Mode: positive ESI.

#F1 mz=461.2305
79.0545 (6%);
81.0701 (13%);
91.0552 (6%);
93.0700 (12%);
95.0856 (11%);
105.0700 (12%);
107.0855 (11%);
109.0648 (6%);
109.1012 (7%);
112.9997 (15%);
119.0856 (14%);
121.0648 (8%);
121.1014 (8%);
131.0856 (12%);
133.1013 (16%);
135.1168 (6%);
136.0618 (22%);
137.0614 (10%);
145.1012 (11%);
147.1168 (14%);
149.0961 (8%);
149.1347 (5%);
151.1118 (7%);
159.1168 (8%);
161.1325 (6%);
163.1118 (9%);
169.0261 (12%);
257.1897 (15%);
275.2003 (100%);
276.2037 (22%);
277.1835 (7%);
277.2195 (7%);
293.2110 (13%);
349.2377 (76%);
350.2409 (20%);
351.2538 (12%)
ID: By mass alone: 163.1118 C11H15O+, 161.1325 C12H17+, 159.1168 C12H15+, 151.1118 C10H15O+, 149.0961 C10H13O+, 147.1168 C11H15+, 145.1012 C11H13+, 136.0618 C5H6N5+, 135.1168 C10H15+, 133.1013 C10H13+, 131.0856 C10H11+, 121.1014 C9H13+, 121.0648 C8H9O+, 119.0856 C9H11+, 109.1012 C8H13+, 109.0648 C7H9O+, 107.0855 C8H11+, 105.0700 C8H9+, 95.0856 C7H11+, 93.0700 C7H9+, 81.0701 C6H9+, 79.0545 C6H7+. Possible markers: 136.0618 (protonated adenine). tR 4.0 min.

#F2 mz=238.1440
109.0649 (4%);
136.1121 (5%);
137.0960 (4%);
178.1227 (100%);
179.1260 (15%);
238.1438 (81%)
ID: Likely formula C13H19NO3 ([M+H]+, ion C13H20NO3+). tR 4.0 min.
Peaks:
109.0649 C7H9O+
136.1121 C9H14N+
178.1227 C11H16NO+ (C2H4O2 lost)
238.1438 C13H20NO3+ precursor

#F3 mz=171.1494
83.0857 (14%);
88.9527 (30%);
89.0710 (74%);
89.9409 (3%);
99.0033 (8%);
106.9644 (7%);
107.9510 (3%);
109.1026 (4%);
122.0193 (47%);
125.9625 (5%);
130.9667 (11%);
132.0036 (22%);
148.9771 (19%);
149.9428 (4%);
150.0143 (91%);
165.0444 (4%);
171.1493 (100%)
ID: Composition C9H19N2O+; not identified further. May be an in-source fragment. Much of the strong signal is not assigned to this ion. tR 4.1 min.

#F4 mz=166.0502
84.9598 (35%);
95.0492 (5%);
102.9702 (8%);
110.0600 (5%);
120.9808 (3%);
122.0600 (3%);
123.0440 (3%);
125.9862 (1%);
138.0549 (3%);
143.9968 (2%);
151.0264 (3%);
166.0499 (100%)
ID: Likely calcium adduct ion: CaC2H12N3O3+. tR 4.0 min.

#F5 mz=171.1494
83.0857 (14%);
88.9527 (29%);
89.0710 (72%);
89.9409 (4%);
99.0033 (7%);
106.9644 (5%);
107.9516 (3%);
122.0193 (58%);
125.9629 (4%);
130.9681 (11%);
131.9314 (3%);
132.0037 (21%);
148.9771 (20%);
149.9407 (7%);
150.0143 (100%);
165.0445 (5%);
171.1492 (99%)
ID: Ion formula probably C9H19N2O+. The call may need more than this one scan. Much of the strong signal is not assigned to this ion. tR 4.0 min.

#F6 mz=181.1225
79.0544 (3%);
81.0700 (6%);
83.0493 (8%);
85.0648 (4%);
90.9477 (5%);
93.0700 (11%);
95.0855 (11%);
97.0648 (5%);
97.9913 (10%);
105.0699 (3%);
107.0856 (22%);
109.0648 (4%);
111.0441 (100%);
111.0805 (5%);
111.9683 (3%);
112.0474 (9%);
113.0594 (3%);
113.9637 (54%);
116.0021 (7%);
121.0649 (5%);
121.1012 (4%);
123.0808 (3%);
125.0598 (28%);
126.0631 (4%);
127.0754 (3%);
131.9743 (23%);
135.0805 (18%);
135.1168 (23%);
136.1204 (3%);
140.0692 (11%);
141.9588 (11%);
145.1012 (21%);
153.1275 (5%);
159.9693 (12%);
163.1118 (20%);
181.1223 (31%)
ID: Likely formula C11H16O2 ([M+H]+, ion C11H17O2+). tR 4.0 min.
Peaks:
81.0700 C6H9+
83.0493 C5H7O+ (C6H10O lost)
85.0648 C5H9O+ (C6H8O lost)
93.0700 C7H9+ (C4H8O2 lost)
95.0855 C7H11+ (C4H6O2 lost)
97.0648 C6H9O+ (C5H8O lost)
107.0856 C8H11+ (C3H6O2 lost)
109.0648 C7H9O+ (C4H8O lost)
111.0441 C6H7O2+ (C5H10 lost)
111.0805 C7H11O+ (C4H6O lost)
121.0649 C8H9O+ (C3H8O lost)
121.1012 C9H13+ (C2H4O2 lost)
125.0598 C7H9O2+ (C4H8 lost)
135.0805 C9H11O+ (C2H6O lost)
135.1168 C10H15+ (CH2O2 lost)
145.1012 C11H13+ (2 H2O lost)
153.1275 C10H17O+ (CO lost)
163.1118 C11H15O+ (H2O lost)
181.1223 C11H17O2+ precursor

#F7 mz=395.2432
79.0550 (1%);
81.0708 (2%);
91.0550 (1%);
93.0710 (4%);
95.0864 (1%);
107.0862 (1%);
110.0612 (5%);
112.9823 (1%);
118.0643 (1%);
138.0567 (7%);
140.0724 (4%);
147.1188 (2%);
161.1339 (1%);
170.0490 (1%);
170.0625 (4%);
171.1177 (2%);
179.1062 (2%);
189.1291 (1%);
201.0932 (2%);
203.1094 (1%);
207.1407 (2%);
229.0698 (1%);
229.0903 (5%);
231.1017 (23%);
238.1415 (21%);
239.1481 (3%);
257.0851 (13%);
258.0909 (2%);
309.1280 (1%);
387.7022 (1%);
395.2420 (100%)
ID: Ion formula probably C22H35O6+. The call may need more than this one scan. tR 4.0 min.

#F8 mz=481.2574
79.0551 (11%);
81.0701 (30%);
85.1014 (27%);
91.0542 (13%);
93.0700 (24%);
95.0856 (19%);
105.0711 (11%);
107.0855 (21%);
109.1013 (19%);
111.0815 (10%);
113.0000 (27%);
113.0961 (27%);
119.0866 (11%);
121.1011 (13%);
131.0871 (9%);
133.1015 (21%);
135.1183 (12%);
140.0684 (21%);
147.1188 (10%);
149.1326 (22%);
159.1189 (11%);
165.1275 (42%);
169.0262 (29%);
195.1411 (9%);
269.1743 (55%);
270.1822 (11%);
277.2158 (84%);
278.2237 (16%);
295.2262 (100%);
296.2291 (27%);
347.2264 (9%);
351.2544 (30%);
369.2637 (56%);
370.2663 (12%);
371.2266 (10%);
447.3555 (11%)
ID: By mass alone: 165.1275 C11H17O+, 149.1326 C11H17+, 133.1015 C10H13+, 121.1011 C9H13+, 113.0961 C7H13O+, 109.1013 C8H13+, 107.0855 C8H11+, 95.0856 C7H11+, 93.0700 C7H9+, 91.0542 C7H7+, 85.1014 C6H13+, 81.0701 C6H9+. Tentative formulas, best first: C22H42O9P+, score 0.37. tR 4.0 min.

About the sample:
Species: Zea mays
MS platform: Q-Exactive
Preparation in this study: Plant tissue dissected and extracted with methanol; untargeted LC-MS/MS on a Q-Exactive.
Treatment: untreated control
Extract: methanol
Material: corn plant tissue
Project: Corn-Bacillus Interaction V
